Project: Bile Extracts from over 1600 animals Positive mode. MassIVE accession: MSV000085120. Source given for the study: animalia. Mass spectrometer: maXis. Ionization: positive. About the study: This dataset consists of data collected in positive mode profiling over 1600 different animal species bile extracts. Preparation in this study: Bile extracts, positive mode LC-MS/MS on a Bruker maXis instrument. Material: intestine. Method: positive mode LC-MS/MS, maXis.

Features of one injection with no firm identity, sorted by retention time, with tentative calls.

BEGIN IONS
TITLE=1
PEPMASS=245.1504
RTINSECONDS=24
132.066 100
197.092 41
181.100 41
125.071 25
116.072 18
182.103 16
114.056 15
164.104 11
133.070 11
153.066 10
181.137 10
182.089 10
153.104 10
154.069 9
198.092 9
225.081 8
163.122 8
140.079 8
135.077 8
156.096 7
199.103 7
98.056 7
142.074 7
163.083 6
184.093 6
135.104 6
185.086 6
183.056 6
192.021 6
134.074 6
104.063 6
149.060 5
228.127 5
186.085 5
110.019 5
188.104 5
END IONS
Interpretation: Low-mass fragments fit 132.066 C5H10NO3+, 116.072 C5H10NO2+, 114.056 C5H8NO2+. No formula scored well. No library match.

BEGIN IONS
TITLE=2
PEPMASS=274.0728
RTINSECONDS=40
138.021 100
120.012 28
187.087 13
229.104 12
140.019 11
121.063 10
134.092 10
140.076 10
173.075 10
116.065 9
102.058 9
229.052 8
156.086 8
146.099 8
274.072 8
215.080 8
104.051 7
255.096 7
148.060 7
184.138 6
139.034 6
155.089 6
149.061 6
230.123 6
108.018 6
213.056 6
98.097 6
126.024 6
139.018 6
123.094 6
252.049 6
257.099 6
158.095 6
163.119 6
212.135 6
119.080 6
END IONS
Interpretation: Low-mass fragments fit 104.051 C7H6N+, 98.097 C6H12N+. No formula scored well. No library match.

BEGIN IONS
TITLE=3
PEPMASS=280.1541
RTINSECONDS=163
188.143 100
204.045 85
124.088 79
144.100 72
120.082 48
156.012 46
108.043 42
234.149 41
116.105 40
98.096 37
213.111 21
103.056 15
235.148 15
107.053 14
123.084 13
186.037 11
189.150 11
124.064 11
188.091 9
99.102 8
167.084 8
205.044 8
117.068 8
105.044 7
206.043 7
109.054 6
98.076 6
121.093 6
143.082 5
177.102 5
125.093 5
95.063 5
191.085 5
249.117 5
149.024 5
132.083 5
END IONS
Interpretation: Tentative composition C15H22NO4+.

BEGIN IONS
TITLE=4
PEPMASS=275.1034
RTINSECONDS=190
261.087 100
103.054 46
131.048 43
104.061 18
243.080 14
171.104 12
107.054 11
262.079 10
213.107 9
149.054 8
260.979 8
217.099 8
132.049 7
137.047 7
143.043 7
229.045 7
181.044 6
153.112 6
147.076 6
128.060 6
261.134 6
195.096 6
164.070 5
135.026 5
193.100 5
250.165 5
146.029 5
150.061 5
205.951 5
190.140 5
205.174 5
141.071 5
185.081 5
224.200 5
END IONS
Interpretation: Tentative composition C14H15N2O4+. A better scan would help confirm this.
Peak formulas, by exact mass: 103.054: C8H7+ (loss of C6H8N2O4); 104.061: C8H8+•; 141.071: C11H9+ (loss of C3H6N2O4); 164.070: C9H10NO2+ (loss of C5H5NO2); 171.104: C12H13N+•; 261.087: C13H13N2O4+ (loss of CH2)
Ranked candidates for C14H14N2O4 [M+H]+: CC1(C(=O)O)NC(C(=O)O)Cc2c1[nH]c1ccccc21: 0.27; O=C(O)CC1NC(C(=O)O)Cc2c1[nH]c1ccccc21 (in silico): 0.03; other: 0.70

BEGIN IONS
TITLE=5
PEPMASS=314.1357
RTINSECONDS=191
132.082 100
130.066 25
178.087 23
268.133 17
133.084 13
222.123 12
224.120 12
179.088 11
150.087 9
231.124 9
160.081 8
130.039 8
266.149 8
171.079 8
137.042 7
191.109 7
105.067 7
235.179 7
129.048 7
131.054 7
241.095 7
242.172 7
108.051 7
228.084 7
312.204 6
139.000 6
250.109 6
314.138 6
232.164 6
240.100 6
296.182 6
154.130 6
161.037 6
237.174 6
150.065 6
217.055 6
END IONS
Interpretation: Tentative composition C18H20NO4+. A better scan would help confirm this.
Peak formulas, by exact mass: 130.066: C9H8N+ (loss of C9H12O4); 132.082: C9H10N+ (loss of C9H10O4); 171.079: C12H11O+ (loss of C6H9NO3); 178.087: C10H12NO2+ (loss of C8H8O2); 224.120: C16H16O+•; 240.100: C15H14NO2+ (loss of C3H6O2); 250.109: C13H16NO4+ (loss of C5H4); 268.133: C17H18NO2+ (loss of CH2O2); 314.138: C18H20NO4+ precursor

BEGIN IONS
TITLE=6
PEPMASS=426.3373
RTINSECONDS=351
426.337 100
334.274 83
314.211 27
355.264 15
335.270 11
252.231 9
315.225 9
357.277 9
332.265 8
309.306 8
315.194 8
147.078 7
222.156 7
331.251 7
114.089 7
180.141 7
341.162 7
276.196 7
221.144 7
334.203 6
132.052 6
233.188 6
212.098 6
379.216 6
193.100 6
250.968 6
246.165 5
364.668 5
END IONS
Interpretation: Tentatively UNII-NJX1653L36, Cc1cc(C(C)(C)CC(C)(C)C)ccc1OCCOCC[N+](C)(C)Cc1ccccc1 or a related isomer (C28H44NO2, [M]+). Likely class: Benzene and substituted derivatives.
Peak formulas, by exact mass: 193.100: C15H13+; 233.188: C16H25O+ (loss of C12H19NO); 252.231: C16H30NO+ (loss of C12H14O); 276.196: C17H26NO2+ (loss of C11H18); 314.211: C20H28NO2+ (loss of C8H16); 334.274: C21H36NO2+ (loss of C7H8); 355.264: C24H35O2+ (loss of C4H9N); 357.277: C24H37O2+ (loss of C4H7N); 426.337: C28H44NO2+ precursor
Ranked candidates for C28H44NO2 [M]+: UNII-NJX1653L36, Cc1cc(C(C)(C)CC(C)(C)C)ccc1OCCOCC[N+](C)(C)Cc1ccccc1: 0.47; Methylbenzethonium, Cc1cc(OCCOCC[N+](C)(C)Cc2ccccc2)ccc1C(C)(C)CC(C)(C)C: 0.11; other: 0.42

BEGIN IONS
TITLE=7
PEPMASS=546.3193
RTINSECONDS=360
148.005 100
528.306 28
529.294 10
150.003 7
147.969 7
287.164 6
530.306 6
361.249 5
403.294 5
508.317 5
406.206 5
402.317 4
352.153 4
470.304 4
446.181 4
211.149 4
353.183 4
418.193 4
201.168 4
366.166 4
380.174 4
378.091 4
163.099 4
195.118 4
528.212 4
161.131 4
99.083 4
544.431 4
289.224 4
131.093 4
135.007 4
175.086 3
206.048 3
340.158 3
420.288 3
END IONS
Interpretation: Losses from the precursor: NH3 to 529.294. Tentative formulas, best first: C26H48N3O7S+ (81% of fragment height). Under C26H48N3O7S+: peaks explained: 529.294 C26H45N2O7S+, 528.306 C26H46N3O6S+, 470.304 C24H44N3O4S+, 403.294 C24H39N2O3+, 402.317 C21H44N3O2S+, 380.174 C16H30NO7S+, 352.153 C13H26N3O6S+, 287.164 C18H23O3+, 211.149 C16H19+, 201.168 C12H25S+, 150.003 C3H4NO6+, 148.005 C4H6NO3S+, 147.969 C3H2NO4S+. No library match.

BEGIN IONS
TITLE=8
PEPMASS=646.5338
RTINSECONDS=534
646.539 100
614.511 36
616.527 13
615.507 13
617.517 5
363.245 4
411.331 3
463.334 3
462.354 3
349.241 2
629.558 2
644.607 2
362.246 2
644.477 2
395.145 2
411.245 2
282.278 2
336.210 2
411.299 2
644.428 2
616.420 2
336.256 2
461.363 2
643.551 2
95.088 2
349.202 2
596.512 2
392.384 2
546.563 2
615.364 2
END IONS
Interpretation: Losses from the precursor: CH2O to 616.527, CH4O to 614.511. No formula scored well. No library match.

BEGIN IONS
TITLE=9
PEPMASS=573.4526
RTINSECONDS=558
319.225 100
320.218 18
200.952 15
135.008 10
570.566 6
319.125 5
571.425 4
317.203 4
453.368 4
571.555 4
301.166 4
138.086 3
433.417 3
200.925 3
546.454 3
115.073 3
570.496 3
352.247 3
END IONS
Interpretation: Tentative composition C34H62NaO5+. A better scan would help confirm this.

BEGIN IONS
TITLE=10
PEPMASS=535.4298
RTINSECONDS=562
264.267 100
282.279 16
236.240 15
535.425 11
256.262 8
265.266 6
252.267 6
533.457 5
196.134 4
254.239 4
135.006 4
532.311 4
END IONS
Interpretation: Tentative formulas, best first: C28H59N2O7+ (66% of fragment height). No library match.
